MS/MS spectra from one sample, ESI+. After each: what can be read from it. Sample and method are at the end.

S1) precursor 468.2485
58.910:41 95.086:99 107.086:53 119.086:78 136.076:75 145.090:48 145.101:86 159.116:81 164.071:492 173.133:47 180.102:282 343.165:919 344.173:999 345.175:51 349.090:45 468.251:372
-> Ranked ion formulas (unconfirmed): C26H34N3O5+ 0.78. If right, neutral C26H33N3O5, [M+H]+. Under C26H34N3O5+: assigned ions: 343.165 C19H23N2O4+, 180.102 C10H14NO2+, 173.133 C13H17+, 164.071 C9H10NO2+, 145.101 C11H13+, 136.076 C8H10NO+, 119.086 C9H11+, 107.086 C8H11+, 95.086 C7H11+. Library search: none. Retention time: 310 s.

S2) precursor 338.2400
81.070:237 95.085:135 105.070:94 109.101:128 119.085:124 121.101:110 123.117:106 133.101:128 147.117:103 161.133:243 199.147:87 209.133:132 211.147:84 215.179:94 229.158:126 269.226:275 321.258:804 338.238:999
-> By mass alone: 133.101 C10H13+, 123.117 C9H15+, 121.101 C9H13+, 119.085 C9H11+, 109.101 C8H13+, 105.070 C8H9+, 95.085 C7H11+, 81.070 C6H9+. Formula: undetermined. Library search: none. Retention time: 322 s.

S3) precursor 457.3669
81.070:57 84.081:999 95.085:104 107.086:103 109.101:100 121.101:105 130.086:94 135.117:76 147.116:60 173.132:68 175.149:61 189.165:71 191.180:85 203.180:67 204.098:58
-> By mass alone: 173.132 C13H17+, 147.116 C11H15+, 135.117 C10H15+, 130.086 C6H12NO2+, 121.101 C9H13+, 109.101 C8H13+, 107.086 C8H11+, 95.085 C7H11+, 84.081 C5H10N+, 81.070 C6H9+. Possible markers: 84.081 (lysine or pipecolate immonium). Formula: undetermined. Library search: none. Retention time: 357 s.

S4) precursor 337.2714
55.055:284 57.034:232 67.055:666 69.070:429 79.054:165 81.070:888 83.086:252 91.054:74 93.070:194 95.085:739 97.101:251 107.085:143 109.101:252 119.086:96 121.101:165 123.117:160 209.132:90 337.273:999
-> A weak lead: MG 18:2, C21H38O4, [M+H-H2O]+. (p = 0.50). Retention time: 362 s.
Peak formulas, by exact mass: 337.273 C21H37O3+ (precursor); 123.117 C9H15+; 121.101 C9H13+; 119.086 C9H11+; 109.101 C8H13+; 107.085 C8H11+; 97.101 C7H13+; 95.085 C7H11+; 93.070 C7H9+; 91.054 C7H7+; 83.086 C6H11+; 81.070 C6H9+; 79.054 C6H7+; 69.070 C5H9+; 67.055 C5H7+; 57.034 C3H5O+; 55.055 C4H7+

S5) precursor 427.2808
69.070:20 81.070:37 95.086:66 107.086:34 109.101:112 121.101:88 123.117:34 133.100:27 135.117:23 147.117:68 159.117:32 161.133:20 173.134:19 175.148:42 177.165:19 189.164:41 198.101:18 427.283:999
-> Best ion formula, uncertain: C25H40NaO4+. (p = 0.50). Retention time: 370 s.
Peak formulas, by exact mass: 427.283 C25H40NaO4+ (precursor); 198.101 C12H15NaO+•; 189.164 C14H21+; 175.148 C13H19+; 161.133 C12H17+; 159.117 C12H15+; 147.117 C11H15+; 135.117 C10H15+; 133.100 C10H13+; 123.117 C9H15+; 121.101 C9H13+; 109.101 C8H13+; 107.086 C8H11+; 95.086 C7H11+; 81.070 C6H9+; 69.070 C5H9+

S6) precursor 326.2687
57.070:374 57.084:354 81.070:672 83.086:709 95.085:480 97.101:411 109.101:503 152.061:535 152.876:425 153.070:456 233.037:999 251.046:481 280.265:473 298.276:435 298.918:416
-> Composition C19H36NO3+; not identified further. Retention time: 376 s.

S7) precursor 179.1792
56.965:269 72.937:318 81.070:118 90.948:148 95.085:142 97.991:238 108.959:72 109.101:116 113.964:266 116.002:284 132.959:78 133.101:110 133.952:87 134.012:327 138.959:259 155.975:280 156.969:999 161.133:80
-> Composition C13H23+; not identified further. A better scan would help confirm this. Some main peaks are unassigned, so the spectrum may be mixed. Retention time: 378 s.

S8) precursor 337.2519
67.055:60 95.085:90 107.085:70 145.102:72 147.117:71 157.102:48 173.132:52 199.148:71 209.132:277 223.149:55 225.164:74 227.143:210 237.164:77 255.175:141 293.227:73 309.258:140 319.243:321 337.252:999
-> Composition C24H33O+; not identified further. May be an in-source fragment. (p = 0.96). Retention time: 383 s.
Peak formulas, by exact mass: 337.252 C24H33O+ (precursor); 309.258 C23H33+ (loss of CO); 293.227 C22H29+ (loss of C2H4O); 255.175 C18H23O+ (loss of C6H10); 237.164 C18H21+; 227.143 C16H19O+; 225.164 C17H21+; 223.149 C17H19+; 209.132 C16H17+; 199.148 C15H19+; 173.132 C13H17+; 157.102 C12H13+; 147.117 C11H15+; 145.102 C11H13+; 107.085 C8H11+; 95.085 C7H11+; 67.055 C5H7+

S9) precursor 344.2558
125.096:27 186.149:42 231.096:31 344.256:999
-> Best ion formula, uncertain: C20H35NNaO2+. (p = 0.51). Retention time: 394 s.
Peak formulas, by exact mass: 344.256 C20H35NNaO2+ (precursor); 186.149 C10H20NO2+; 125.096 C8H13O+
Ranked candidates for C20H35NO2 [M+Na]+: Dihexyverine, O=C(OCCN1CCCCC1)C1(C2CCCCC2)CCCCC1 (0.11); something else (0.89)

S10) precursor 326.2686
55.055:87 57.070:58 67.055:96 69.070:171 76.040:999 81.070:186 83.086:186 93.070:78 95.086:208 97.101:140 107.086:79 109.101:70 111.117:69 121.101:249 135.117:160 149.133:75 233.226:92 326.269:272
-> Likely the lipid FA 17:1 amide of glycine (C19H35NO3, [M+H]+). (p = 0.76). Retention time: 407 s.
Peak formulas, by exact mass: 326.269 C19H36NO3+ (precursor); 233.226 C17H29+ (loss of C2H7NO3); 149.133 C11H17+; 135.117 C10H15+; 121.101 C9H13+; 111.117 C8H15+; 109.101 C8H13+; 107.086 C8H11+; 97.101 C7H13+; 95.086 C7H11+; 93.070 C7H9+; 83.086 C6H11+; 81.070 C6H9+; 76.040 C2H6NO2+; 69.070 C5H9+; 67.055 C5H7+; 57.070 C4H9+; 55.055 C4H7+

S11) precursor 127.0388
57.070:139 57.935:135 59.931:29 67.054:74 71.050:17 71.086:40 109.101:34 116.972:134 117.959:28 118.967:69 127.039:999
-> Best ion formula, uncertain: C6H7O3+. May be an in-source fragment. Retention time: 417 s.

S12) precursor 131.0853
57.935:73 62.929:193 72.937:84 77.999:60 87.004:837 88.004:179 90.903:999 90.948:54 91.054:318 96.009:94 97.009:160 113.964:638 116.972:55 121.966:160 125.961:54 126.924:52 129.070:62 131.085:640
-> Best ion formula, uncertain: C10H11+. Some main peaks are unassigned, so the spectrum may be mixed. Retention time: 439 s.

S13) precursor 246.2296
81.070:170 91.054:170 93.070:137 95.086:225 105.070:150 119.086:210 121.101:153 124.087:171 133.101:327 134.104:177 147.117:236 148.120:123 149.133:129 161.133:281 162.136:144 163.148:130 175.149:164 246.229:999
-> Best ion formula, uncertain: C18H29+. The selected precursor is its M+1 isotope peak. (p = 0.74). Retention time: 455 s.

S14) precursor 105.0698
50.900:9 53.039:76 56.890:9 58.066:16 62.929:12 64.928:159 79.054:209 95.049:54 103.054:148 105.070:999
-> Composition C8H9+; not identified further. Retention time: 455 s.

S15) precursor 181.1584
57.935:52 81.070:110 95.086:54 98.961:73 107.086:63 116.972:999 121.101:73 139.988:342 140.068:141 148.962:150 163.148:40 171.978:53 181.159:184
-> Composition C12H21O+; not identified further. Some main peaks are unassigned, so the spectrum may be mixed. Retention time: 474 s.

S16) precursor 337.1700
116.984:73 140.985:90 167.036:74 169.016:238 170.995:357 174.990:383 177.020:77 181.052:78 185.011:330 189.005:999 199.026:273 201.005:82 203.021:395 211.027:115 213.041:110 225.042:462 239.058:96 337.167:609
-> Reads as nickel adduct ion (NiC15H35O2S+). (p = 0.66). Retention time: 474 s.

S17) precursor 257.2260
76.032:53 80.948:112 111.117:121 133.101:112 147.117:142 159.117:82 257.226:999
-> Best ion formula, uncertain: C19H29+. (p = 0.90). Retention time: 477 s.
Peak formulas, by exact mass: 257.226 C19H29+ (precursor); 159.117 C12H15+ (loss of C7H14); 147.117 C11H15+; 133.101 C10H13+; 111.117 C8H15+

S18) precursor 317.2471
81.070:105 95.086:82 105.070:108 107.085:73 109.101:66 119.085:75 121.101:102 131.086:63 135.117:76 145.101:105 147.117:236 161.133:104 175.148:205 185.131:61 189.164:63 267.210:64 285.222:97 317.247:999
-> A weak lead: FA 20:5 methyl ester, C21H32O2, [M+H]+. (p = 0.55). Retention time: 504 s.
Peak formulas, by exact mass: 317.247 C21H33O2+ (precursor); 285.222 C20H29O+ (loss of CH4O); 267.210 C20H27+ (loss of CH6O2); 189.164 C14H21+; 175.148 C13H19+; 161.133 C12H17+; 147.117 C11H15+; 145.101 C11H13+; 135.117 C10H15+; 131.086 C10H11+; 121.101 C9H13+; 119.085 C9H11+; 109.101 C8H13+; 107.085 C8H11+; 105.070 C8H9+; 95.086 C7H11+; 81.070 C6H9+

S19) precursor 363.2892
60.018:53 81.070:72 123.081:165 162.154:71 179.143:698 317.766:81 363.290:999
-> Ranked ion formulas (unconfirmed): C23H39O3+ 0.74. Under C23H39O3+: main product ions: 179.143 C12H19O+, 123.081 C8H11O+, 81.070 C6H9+. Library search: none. Retention time: 534 s.

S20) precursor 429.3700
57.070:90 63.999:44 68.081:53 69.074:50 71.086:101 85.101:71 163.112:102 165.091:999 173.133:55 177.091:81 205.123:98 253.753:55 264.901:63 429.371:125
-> Best ion formula, uncertain: C29H49O2+. (p = 0.81). Retention time: 604 s.
Peak formulas, by exact mass: 429.371 C29H49O2+ (precursor); 205.123 C13H17O2+; 177.091 C11H13O2+; 173.133 C13H17+; 165.091 C10H13O2+; 163.112 C11H15O+; 85.101 C6H13+; 71.086 C5H11+; 57.070 C4H9+
Ranked candidates: Cc1c(C)c2c(c(C)c1O)CCC(C)(C=CCC(C)CCCC(C)CCCC(C)C)O2 as [M+H]+ (0.20); 13-hydroxy-alpha-tocopherol, Cc1c(C)c2c(c(C)c1O)CCC(C)(CCCC(C)CCCC(C)CCCC(C)CO)O2 as [M+H-H2O]+ (0.04); Cc1c(C)c2c(c(C)c1O)CCC(C)(CCCC(C)CCCC(C)CCCC(C)(C)O)O2 as [M+H-H2O]+ (0.03); Cc1c(C)c2c(c(C)c1O)CCC(C)(CCCC(C)CCCC(C)CCC1CC1C)O2 as [M+H]+ (0.03); something else (0.70)

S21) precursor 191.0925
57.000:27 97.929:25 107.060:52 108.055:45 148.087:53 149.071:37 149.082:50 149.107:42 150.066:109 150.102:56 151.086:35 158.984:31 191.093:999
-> Best ion formula, uncertain: C9H11N4O+. (p = 0.80). Retention time: 705 s.
Peak formulas, by exact mass: 191.093 C9H11N4O+ (precursor); 151.086 C8H11N2O+ (loss of CN2); 150.066 C7H8N3O+ (loss of C2H3N); 149.082 C7H9N4+ (loss of C2H2O); 149.071 C8H9N2O+ (loss of CH2N2); 148.087 C8H10N3+ (loss of HNCO); 108.055 C5H6N3+ (loss of C4H5NO); 107.060 C6H7N2+ (loss of C3H4N2O)

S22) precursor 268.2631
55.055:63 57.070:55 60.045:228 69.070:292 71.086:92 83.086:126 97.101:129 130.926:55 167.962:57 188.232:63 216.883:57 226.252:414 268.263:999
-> Likely formula C17H33NO ([M+H]+, ion C17H34NO+). (p = 0.76). Retention time: 711 s.
Peak formulas, by exact mass: 268.263 C17H34NO+ (precursor); 97.101 C7H13+; 83.086 C6H11+; 71.086 C5H11+; 69.070 C5H9+; 60.045 C2H6NO+; 57.070 C4H9+; 55.055 C4H7+
Ranked candidates for C17H33NO [M+H]+: N-[(E)-pentadec-2-enyl]acetamide, CCCCCCCCCCCCC=CCNC(C)=O (0.26); something else (0.74)

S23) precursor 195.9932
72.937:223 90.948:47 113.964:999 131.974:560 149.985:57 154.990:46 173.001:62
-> Reads as inorganic or metal-containing ion. (p = 0.80). Retention time: 725 s.

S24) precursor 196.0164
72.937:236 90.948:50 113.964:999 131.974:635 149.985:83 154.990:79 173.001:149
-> Reads as inorganic or metal-containing ion. (p = 0.80). Retention time: 732 s.

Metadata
Species: Mus musculus
MS platform: Q Exactive
Latitude and longitude as deposited: 40.10 N, 107.25 W
Setting: chronic disruption of rhythms
Treatment: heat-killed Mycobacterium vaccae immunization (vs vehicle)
Social defeat: SD
Strain: C57BL/6N
Material: feces
Time: day 48
Method: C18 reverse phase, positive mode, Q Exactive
Title: ONR Primary - Stool
Tags: GNPS, stool, sleep, metabolomics
